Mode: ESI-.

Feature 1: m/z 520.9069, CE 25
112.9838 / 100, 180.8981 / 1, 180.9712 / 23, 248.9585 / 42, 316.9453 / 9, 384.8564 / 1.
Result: Likely inorganic or metal-containing ion. Observed at 20.5 min.

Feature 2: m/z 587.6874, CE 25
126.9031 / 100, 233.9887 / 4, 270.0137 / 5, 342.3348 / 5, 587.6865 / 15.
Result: Likely inorganic or metal-containing ion. Observed at 20.4 min.

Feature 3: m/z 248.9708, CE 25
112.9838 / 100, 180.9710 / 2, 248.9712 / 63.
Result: Likely inorganic or metal-containing ion. A better scan would help confirm this. The spectrum may be mixed. Observed at 20.4 min.

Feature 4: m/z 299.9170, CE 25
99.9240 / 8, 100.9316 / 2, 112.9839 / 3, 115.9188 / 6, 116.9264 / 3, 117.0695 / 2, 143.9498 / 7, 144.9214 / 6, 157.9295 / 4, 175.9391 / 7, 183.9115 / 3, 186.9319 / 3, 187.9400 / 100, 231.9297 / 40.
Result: Likely inorganic or metal-containing ion. Observed at 20.4 min.

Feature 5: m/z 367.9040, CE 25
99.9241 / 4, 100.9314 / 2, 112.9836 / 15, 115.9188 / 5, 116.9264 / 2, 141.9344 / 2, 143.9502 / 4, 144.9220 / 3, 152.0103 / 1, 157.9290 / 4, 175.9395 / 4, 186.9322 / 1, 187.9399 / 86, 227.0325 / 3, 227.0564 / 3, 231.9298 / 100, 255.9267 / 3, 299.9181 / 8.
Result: Likely inorganic or metal-containing ion. Observed at 20.5 min.

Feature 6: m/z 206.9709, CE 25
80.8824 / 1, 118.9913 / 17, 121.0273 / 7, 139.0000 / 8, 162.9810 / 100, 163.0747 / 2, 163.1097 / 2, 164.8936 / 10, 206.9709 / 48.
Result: Likely inorganic or metal-containing ion. A better scan would help confirm this. Observed at 20.5 min.

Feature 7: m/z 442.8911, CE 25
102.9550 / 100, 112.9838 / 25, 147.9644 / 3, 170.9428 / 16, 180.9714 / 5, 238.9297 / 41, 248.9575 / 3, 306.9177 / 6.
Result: Likely inorganic or metal-containing ion. Observed at 20.5 min.

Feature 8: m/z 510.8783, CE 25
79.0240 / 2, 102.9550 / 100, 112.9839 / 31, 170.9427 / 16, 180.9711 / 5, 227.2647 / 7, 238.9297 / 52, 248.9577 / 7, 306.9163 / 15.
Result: Likely inorganic or metal-containing ion. Observed at 20.6 min.

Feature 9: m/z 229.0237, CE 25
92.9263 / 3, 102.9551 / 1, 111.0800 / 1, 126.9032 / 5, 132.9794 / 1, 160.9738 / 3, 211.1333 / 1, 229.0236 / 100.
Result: Likely inorganic or metal-containing ion. Observed at 20.5 min.

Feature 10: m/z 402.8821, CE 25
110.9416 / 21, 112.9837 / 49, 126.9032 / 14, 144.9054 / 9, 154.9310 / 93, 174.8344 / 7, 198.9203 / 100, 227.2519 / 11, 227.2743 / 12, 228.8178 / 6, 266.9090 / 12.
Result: Likely inorganic or metal-containing ion. Observed at 20.4 min.

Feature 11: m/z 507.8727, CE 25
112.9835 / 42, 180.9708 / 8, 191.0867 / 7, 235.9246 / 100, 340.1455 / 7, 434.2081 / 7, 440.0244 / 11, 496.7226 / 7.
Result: Likely inorganic or metal-containing ion. Observed at 20.5 min.

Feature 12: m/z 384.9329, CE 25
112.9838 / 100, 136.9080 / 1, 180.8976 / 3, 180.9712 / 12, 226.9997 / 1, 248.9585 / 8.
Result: Likely salt cluster ion: C6O6F9Na2-. Observed at 20.6 min.

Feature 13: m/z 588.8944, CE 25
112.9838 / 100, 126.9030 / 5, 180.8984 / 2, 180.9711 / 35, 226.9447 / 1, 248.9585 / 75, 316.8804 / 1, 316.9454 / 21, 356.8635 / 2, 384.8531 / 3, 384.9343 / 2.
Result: Likely inorganic or metal-containing ion. Observed at 20.6 min.

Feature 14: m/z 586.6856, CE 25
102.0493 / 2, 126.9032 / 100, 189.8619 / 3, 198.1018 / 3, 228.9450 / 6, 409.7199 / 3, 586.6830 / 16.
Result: Likely inorganic or metal-containing ion. Observed at 20.4 min.

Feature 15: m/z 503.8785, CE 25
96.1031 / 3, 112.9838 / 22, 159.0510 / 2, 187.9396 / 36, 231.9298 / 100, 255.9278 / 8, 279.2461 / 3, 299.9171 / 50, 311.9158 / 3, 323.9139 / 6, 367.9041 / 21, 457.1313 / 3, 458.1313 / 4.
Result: Likely inorganic or metal-containing ion. Observed at 20.4 min.

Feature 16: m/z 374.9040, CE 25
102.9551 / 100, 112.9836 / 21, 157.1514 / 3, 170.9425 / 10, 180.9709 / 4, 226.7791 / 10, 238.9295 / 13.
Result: Likely salt cluster ion: C5H5O10ClNa5-. Observed at 20.5 min.

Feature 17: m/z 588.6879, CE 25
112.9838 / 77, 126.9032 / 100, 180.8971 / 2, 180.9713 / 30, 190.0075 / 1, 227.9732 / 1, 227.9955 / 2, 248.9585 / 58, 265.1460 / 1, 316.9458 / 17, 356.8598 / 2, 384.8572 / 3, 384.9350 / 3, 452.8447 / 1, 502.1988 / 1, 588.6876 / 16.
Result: Likely inorganic or metal-containing ion. The spectrum may be mixed. Observed at 20.4 min.

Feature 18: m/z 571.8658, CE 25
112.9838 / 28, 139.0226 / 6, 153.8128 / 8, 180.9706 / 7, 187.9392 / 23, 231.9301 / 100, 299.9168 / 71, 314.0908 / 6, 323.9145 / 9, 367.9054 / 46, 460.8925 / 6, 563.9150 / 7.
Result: Likely inorganic or metal-containing ion. Observed at 20.5 min.

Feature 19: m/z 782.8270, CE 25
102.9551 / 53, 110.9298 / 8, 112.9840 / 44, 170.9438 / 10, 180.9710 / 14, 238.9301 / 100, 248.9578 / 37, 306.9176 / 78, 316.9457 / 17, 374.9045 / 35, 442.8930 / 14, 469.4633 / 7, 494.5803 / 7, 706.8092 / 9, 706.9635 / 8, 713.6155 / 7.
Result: Likely salt cluster ion: C11H11O22ClNa11-. Observed at 20.5 min.

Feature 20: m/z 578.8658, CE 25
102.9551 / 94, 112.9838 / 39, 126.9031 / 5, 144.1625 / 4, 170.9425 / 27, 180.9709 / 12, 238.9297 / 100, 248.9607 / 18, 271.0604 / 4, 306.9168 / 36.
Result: Likely inorganic or metal-containing ion. Observed at 20.6 min.

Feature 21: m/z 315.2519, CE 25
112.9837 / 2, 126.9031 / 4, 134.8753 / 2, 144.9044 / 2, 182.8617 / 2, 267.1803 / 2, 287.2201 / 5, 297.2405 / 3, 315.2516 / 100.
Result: Ion formula C18H35O4-; adduct and structure open. A better scan would help confirm this. Observed at 20.4 min.

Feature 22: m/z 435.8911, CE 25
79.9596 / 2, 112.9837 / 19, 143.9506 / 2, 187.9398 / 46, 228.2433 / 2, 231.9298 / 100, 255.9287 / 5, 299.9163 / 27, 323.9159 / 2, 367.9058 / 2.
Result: Likely inorganic or metal-containing ion. Observed at 20.5 min.

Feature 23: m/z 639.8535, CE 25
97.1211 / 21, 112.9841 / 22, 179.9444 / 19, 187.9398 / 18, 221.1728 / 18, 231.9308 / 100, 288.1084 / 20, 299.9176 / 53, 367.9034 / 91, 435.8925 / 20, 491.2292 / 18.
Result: Likely inorganic or metal-containing ion. Observed at 20.5 min.

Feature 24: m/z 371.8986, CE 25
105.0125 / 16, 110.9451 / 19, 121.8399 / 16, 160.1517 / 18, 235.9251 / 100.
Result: Likely inorganic or metal-containing ion. Observed at 20.4 min.

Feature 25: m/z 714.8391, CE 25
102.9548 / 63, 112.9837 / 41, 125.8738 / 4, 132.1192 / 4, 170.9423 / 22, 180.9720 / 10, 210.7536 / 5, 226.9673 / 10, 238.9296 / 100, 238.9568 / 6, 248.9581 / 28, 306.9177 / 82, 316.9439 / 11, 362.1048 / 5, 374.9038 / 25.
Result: Likely salt cluster ion: C10H10O20ClNa10-. Observed at 20.6 min.

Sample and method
Sample origin: Mus musculus
Instrument: Thermo Q Exactive Plus Orbitrap
Study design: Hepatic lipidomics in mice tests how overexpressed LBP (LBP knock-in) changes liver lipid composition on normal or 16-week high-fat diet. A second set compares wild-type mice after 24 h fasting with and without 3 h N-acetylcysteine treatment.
Genotype: LBP overexpression knock-in (LBP KI/KI)
Material: liver
Treatment: high-fat diet
Time: 16 weeks
Method: negative mode, reversed phase C18
Dataset: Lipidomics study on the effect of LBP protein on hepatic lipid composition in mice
